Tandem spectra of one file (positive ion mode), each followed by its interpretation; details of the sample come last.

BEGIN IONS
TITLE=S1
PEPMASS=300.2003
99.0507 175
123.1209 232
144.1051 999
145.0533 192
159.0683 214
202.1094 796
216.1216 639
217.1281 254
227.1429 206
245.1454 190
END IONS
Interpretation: Not annotated. tR 2.8 min.

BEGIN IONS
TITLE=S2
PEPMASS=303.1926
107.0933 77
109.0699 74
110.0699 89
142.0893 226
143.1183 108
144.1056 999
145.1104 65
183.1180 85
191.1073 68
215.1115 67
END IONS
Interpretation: Tentative composition C14H27N2O5+. This scan alone may not settle the call. Some main peaks are unassigned, so the spectrum may be mixed. tR 2.8 min.

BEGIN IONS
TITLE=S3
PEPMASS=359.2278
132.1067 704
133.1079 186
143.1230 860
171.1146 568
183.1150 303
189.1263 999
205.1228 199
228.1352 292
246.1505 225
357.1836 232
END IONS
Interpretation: Tentative composition C16H31N4O5+. tR 2.8 min.

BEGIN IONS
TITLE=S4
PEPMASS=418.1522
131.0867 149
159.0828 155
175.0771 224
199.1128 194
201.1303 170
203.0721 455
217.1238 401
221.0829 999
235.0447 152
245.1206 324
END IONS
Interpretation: By mass alone: 131.0867 C10H11+. tR 2.4 min.

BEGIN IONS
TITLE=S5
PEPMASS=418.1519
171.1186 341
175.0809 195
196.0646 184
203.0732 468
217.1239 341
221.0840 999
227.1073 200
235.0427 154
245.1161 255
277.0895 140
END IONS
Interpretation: By mass alone: 171.1186 C13H15+. tR 2.1 min.

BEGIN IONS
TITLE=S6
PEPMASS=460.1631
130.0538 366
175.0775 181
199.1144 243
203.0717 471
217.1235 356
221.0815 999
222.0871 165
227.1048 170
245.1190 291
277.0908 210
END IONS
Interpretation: Tentative composition C20H30NO9S+. Confidence 0.51. tR 2.8 min.
Peak formulas, by exact mass: 277.0908 C15H17O3S+ | 245.1190 C15H17O3+ | 221.0815 C12H13O4+ | 217.1235 C14H17O2+ | 203.0717 C12H11O3+ | 175.0775 C11H11O2+

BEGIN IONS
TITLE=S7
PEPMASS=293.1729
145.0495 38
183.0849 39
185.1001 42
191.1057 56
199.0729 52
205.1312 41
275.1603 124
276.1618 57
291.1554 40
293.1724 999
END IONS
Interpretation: Tentative composition C15H26NaO4+. This scan alone may not settle the call. tR 2.8 min.

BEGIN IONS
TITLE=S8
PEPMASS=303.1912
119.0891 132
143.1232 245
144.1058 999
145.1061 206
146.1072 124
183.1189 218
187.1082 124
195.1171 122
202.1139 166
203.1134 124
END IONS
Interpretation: Tentative composition C14H27N2O5+. This scan alone may not settle the call. Some main peaks are unassigned, so the spectrum may be mixed. tR 2.8 min.

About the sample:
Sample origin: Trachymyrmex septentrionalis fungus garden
Instrument: maXis
Time: day 4
Material: fungus garden
Extract: dichloromethane:methanol 2:1
Treatment: Trichoderma sp. JKS1884
Data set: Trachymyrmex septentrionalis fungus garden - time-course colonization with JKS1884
